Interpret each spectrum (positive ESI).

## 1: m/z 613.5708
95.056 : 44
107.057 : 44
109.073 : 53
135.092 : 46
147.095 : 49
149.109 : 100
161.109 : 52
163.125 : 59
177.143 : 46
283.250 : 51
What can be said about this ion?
No annotation. Retention time: 7.2 min.

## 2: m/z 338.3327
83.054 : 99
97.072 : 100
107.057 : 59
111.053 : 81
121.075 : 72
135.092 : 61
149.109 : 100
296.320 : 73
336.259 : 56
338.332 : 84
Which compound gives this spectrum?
By mass alone: 135.092 C8H11N2+. Retention time: 6.5 min.

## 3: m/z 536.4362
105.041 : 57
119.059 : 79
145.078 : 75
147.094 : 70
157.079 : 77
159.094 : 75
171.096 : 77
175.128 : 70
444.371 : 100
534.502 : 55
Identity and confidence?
No annotation. Retention time: 6.4 min.

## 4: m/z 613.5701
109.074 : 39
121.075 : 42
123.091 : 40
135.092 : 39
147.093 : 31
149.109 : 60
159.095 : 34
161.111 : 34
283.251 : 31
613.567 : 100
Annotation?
By mass alone: 135.092 C8H11N2+. Retention time: 7.2 min.

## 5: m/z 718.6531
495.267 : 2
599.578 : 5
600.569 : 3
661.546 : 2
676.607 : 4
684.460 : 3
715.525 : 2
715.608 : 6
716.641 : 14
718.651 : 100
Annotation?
Best ion formula, uncertain: C49H84NO2+. A better scan would help confirm this. Retention time: 8.5 min.

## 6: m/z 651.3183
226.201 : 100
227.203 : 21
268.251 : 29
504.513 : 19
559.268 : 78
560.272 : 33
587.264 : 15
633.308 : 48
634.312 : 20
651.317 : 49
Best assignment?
Best ion formula, uncertain: C38H43N4O6+. A better scan would help confirm this. Retention time: 5.9 min.

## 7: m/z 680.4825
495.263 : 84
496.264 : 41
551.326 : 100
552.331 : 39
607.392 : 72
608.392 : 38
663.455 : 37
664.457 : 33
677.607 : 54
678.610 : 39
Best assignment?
Best ion formula, uncertain: C42H67NO4P+. Retention time: 8.1 min.

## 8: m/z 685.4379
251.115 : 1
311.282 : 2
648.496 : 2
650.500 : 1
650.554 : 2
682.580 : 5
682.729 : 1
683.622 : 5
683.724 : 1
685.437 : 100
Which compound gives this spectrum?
The ion is C42H63NaO4P+. Another ion of the same compound would help confirm this. Retention time: 7.9 min.

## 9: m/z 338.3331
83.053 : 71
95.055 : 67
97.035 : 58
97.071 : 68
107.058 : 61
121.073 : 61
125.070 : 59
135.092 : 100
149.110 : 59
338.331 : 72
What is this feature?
By mass alone: 135.092 C8H11N2+. Retention time: 6.5 min.

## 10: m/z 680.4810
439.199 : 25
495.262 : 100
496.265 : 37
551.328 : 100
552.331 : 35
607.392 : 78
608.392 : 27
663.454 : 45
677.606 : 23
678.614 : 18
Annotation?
Best ion formula, uncertain: C42H67NO4P+. A better scan would help confirm this. Retention time: 8.1 min.

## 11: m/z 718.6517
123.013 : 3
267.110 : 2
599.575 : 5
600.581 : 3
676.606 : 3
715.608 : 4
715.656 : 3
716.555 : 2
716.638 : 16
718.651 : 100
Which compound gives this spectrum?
Best ion formula, uncertain: C49H84NO2+. A better scan would help confirm this. Retention time: 8.4 min.

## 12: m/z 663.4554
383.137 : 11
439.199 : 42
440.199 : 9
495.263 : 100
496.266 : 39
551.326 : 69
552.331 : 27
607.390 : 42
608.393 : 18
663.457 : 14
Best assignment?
The ion is C42H64O4P+. A better scan would help confirm this. Retention time: 8.1 min.

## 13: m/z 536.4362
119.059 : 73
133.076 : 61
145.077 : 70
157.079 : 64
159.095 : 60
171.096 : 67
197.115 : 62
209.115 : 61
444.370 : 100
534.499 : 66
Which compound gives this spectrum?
By mass alone: 133.076 C8H9N2+. Retention time: 6.3 min.

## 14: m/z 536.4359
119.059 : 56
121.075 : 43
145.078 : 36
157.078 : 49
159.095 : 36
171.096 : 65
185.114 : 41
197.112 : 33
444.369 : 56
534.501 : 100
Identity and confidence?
No annotation. Retention time: 6.1 min.

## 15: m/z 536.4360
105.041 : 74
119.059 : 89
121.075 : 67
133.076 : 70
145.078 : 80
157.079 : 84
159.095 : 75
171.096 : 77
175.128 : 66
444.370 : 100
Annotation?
By mass alone: 133.076 C8H9N2+. Retention time: 6.8 min.

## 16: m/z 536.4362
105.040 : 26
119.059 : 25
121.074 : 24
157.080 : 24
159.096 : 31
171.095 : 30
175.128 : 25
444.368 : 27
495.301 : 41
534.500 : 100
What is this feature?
No annotation. Retention time: 6.0 min.

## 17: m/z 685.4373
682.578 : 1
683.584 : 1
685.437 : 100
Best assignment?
Best ion formula, uncertain: C42H63NaO4P+. Another ion of the same compound would help confirm this. Retention time: 8.0 min.

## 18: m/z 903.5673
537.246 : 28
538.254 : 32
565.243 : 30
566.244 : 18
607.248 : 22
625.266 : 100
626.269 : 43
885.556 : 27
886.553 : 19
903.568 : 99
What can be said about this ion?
Best ion formula, uncertain: C55H75N4O7+. The call may need more than this one scan. Retention time: 7.0 min.
Assigned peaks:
- 537.246 C29H35N3O7+•
- 538.254 C29H36N3O7+
- 565.243 C33H33N4O5+
- 625.266 C35H37N4O7+
- 885.556 C55H73N4O6+ (loss of H2O)
- 903.568 C55H75N4O7+ precursor

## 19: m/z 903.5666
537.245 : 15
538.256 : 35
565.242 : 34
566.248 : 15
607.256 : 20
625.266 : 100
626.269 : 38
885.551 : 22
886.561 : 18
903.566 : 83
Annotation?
Best ion formula, uncertain: C55H75N4O7+. The call may need more than this one scan. Retention time: 7.1 min.
Assigned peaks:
- 537.245 C29H35N3O7+•
- 538.256 C29H36N3O7+
- 565.242 C33H33N4O5+
- 607.256 C35H35N4O6+
- 625.266 C35H37N4O7+
- 885.551 C55H73N4O6+ (loss of H2O)
- 886.561 C55H74N4O6+•
- 903.566 C55H75N4O7+ precursor

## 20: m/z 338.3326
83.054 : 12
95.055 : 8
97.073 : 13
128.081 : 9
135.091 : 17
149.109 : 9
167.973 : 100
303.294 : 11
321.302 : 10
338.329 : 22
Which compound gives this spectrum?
Mass differences fit H2O + NH3 to 303.294. By mass alone: 135.091 C8H11N2+, 128.081 C5H10N3O+. Retention time: 6.7 min.

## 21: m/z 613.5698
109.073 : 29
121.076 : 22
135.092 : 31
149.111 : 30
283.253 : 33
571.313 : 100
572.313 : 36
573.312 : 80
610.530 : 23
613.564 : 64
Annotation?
By mass alone: 121.076 C7H9N2+. Retention time: 7.1 min.

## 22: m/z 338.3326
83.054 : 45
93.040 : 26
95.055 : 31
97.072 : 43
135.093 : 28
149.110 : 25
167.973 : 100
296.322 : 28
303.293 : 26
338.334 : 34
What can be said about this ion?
Mass differences fit C2H2O to 296.322. Retention time: 6.5 min.

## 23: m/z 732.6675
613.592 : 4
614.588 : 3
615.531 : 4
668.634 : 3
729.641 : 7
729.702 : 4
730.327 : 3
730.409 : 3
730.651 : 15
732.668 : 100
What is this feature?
Formula candidates: C50H86NO2+ 0.36. Retention time: 7.8 min.

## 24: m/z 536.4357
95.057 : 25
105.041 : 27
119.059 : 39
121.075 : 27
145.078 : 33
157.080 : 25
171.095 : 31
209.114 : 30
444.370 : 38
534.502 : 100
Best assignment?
No annotation. Retention time: 6.1 min.

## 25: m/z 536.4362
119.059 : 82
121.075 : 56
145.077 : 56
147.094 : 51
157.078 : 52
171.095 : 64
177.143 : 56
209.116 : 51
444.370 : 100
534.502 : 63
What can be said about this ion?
Not annotated. Retention time: 6.4 min.

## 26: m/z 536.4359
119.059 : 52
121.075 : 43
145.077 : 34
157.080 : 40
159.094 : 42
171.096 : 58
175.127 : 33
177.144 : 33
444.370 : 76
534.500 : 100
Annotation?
Not annotated. Retention time: 6.1 min.

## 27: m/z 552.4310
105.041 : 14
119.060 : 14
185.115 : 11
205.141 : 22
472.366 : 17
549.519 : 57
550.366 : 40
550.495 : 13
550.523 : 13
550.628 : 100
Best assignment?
By mass alone: 119.060 C7H7N2+. Retention time: 6.7 min.

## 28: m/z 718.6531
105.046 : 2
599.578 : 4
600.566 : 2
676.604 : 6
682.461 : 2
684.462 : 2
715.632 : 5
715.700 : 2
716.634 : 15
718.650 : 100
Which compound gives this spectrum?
Best ion formula, uncertain: C49H84NO2+. A better scan would help confirm this. Retention time: 8.5 min.

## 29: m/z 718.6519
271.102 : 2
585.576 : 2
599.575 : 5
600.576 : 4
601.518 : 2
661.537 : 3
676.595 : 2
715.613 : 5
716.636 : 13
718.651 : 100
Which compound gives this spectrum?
Best ion formula, uncertain: C49H84NO2+. A better scan would help confirm this. Retention time: 8.5 min.

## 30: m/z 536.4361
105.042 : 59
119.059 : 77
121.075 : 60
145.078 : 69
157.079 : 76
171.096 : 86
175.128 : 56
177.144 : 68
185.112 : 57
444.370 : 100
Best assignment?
No confident match or formula. Retention time: 6.9 min.

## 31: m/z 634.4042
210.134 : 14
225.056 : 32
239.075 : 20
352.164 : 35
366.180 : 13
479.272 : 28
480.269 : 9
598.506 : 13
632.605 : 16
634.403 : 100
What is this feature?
No confident match or formula. Retention time: 8.3 min.

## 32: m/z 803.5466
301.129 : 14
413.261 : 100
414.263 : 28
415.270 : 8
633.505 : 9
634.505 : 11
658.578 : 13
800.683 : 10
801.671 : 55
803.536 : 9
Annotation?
Best ion formula, uncertain: C48H76NaO8+. Much of the strong signal is not assigned to this ion. Retention time: 6.0 min.

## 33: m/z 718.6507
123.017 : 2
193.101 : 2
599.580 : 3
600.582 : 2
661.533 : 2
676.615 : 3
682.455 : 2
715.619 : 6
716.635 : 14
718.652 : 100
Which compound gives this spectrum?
Best ion formula, uncertain: C49H84NO2+. A better scan would help confirm this. Retention time: 8.4 min.

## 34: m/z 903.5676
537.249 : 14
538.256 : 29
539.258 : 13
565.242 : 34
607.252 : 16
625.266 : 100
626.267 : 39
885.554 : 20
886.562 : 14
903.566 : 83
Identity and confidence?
Best ion formula, uncertain: C55H75N4O7+. The call may need more than this one scan. Retention time: 7.0 min.
Assigned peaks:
- 537.249 C32H33N4O4+
- 538.256 C29H36N3O7+
- 625.266 C35H37N4O7+
- 885.554 C55H73N4O6+ (loss of H2O)
- 886.562 C55H74N4O6+•
- 903.566 C55H75N4O7+ precursor

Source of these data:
MS platform: impact HD
Run type: pooled QC
Dataset: Moorena bouillonii extracts
Repository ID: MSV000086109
